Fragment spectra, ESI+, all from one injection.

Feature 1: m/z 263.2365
strong (>30%): 67.0545 [C5H7+] 81.0700 [C6H9+] 95.0855 [C7H11+] 109.1012 [C8H13+] 121.1011 [C9H13+] 245.2265 [C18H29+ loss of H2O] 263.2368 [precursor]
medium (5-30%): 79.0546 [C6H7+] 93.0699 [C7H9+] 107.0857 [C8H11+] 119.0861 [C9H11+] 123.1166 [C9H15+] 133.1009 [C10H13+] 135.1164 [C10H15+] 147.1166 [C11H15+] 149.1327 [C11H17+] 161.1328 [C12H17+] 163.1487 [C12H19+]
Annotation: Ion formula C18H31O+; adduct and structure open. Likely class: Fatty Acyls. Confidence 1.00. RT = 5.2 min

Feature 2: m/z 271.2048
strong (>30%): 271.2056 [precursor]
medium (5-30%): 73.9378 159.1167 [C12H15+] 176.0339 187.8265 192.9114 197.1314 [C15H17+ loss of C4H10O] 232.8922 253.1958 [C19H25+ loss of H2O]
Annotation: Ion formula C19H27O+; adduct and structure open. Confidence 0.98. RT = 5.3 min.
Chance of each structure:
- Dehydroepiandrosterone, CC12CCC3C(CC=C4CC(O)CCC43C)C1CCC2=O as [M+H-H2O]+ (0.30)
- CC12CC=C3C=C4CCCCC45CCC3(O5)C1CCC2 as [M+H]+ (0.10)
- Androsta-3,5-dien-17-one, CC12CCC3C(CC=C4C=CCCC43C)C1CCC2=O as [M+H]+ (0.08)
- none of these (0.52)

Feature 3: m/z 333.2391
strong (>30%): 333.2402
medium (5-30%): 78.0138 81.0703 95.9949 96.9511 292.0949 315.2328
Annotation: Tentative composition C19H34NaO3+. This scan alone may not settle the call. RT = 5.4 min

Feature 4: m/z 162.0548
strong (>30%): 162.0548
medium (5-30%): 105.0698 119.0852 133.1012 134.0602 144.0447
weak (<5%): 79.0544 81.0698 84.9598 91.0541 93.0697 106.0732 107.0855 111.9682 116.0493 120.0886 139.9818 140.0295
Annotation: Likely formula C9H7NO2 ([M+H]+, ion C9H8NO2+). RT = 5.2 min

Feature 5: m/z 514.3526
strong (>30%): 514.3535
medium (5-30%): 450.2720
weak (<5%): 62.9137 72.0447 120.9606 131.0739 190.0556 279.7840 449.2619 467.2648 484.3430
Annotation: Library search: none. Formula: undetermined. Neutral losses: CH2O to 484.3430. Small ions: 72.0447 C3H6NO+. RT = 5.2 min

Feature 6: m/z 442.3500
strong (>30%): 144.1017 [C7H14NO2+] 442.3534 [precursor]
medium (5-30%): 81.0701 [C6H9+] 85.0285 [C4H5O2+] 95.0854 [C7H11+] 107.0858 [C8H11+] 109.1013 [C8H13+] 119.0859 [C9H11+] 135.1167 [C10H15+] 145.1014 [C11H13+] 147.1174 [C11H15+] 203.1791 [C15H23+] 424.3371
weak (<5%): 91.9754 93.0700 [C7H9+] 133.1012 [C10H13+] 159.1169 [C12H15+] 210.2239
Annotation: Likely the lipid CAR 18:1;O (C25H47NO5, [M+H]+). Confidence 0.75. RT = 5.4 min

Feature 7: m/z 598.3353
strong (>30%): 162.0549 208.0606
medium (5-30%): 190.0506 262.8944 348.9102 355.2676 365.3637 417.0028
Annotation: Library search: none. Ranked ion formulas (unconfirmed): C32H49NNaO8+, score 0.15. RT = 5.2 min

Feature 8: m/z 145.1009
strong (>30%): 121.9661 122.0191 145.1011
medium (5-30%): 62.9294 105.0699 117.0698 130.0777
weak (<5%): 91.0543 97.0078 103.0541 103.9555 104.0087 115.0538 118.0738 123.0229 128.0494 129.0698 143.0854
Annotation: Tentative composition C11H13+. May be an in-source fragment. RT = 5.4 min

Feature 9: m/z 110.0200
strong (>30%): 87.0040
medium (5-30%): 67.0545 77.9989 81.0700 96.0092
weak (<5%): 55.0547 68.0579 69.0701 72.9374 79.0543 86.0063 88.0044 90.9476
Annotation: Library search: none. Formula: undetermined. RT = 5.2 min

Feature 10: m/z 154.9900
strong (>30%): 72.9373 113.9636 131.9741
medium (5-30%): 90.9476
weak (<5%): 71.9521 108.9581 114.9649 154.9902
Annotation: Reads as inorganic or metal-containing ion. Confidence 0.80. RT = 5.1 min

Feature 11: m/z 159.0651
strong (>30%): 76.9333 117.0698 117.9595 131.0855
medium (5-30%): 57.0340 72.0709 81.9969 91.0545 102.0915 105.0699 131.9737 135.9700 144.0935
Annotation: Reads as inorganic or metal-containing ion. This scan alone may not settle the call. Confidence 0.78. RT = 5.3 min

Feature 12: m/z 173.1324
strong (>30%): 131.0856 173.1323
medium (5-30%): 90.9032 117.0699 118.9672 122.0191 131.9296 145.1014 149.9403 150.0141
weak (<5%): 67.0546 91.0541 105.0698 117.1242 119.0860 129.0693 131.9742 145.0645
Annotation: Ion formula C13H17+; adduct and structure open. RT = 5.3 min

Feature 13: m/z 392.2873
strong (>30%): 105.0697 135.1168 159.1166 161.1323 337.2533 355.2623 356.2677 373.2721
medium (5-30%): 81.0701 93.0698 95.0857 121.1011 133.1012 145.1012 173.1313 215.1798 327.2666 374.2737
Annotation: Likely 12-Ketolithocholic acid, CC(CCC(=O)O)C1CCC2C3CCC4CC(O)CCC4(C)C3CC(=O)C12C or a close isomer (C24H38O4, [M+H]+). Likely class: Steroids and steroid derivatives. What was isolated is the M+1 isotope of that ion. Confidence 0.78. RT = 5.3 min

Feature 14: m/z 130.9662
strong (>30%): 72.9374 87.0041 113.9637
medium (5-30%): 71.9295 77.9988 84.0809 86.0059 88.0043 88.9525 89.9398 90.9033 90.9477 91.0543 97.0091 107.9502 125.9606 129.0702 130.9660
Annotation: Reads as inorganic or metal-containing ion. Confidence 0.80. RT = 5.2 min

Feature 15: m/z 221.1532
strong (>30%): 105.0698 [C8H9+] 107.0856 [C8H11+] 156.9694 161.1324 [C12H17+ loss of C2H4O2] 175.1480 [C13H19+ loss of CH2O2] 203.1432 [C14H19O+ loss of H2O] 221.1533 [precursor]
medium (5-30%): 67.0546 [C5H7+] 81.0701 [C6H9+] 93.0699 [C7H9+] 95.0855 [C7H11+] 109.1015 [C8H13+] 119.0855 [C9H11+] 121.1015 [C9H13+] 133.1013 [C10H13+ loss of C4H8O2] 138.9590 159.1172 [C12H15+ loss of C2H6O2] 165.0907 [C10H13O2+ loss of C4H8]
Annotation: Likely formula C14H20O2 ([M+H]+, ion C14H21O2+). Confidence 0.88. RT = 5.2 min

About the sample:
Organism: Mus musculus
MS platform: Q Exactive
Study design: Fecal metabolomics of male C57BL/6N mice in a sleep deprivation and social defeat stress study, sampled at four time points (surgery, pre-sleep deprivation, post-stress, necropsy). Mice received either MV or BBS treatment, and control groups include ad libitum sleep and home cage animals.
Material: stool
Sleep: sleep deprivation
Method: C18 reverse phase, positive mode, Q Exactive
Latitude and longitude as deposited: 42.06 N, 87.67 W
Strain: C57BL/6N
Time: necropsy
Treatment: BBS (control)
Extract: methanol-water (1:1)
Data set: ONR Primary - Stool
Repository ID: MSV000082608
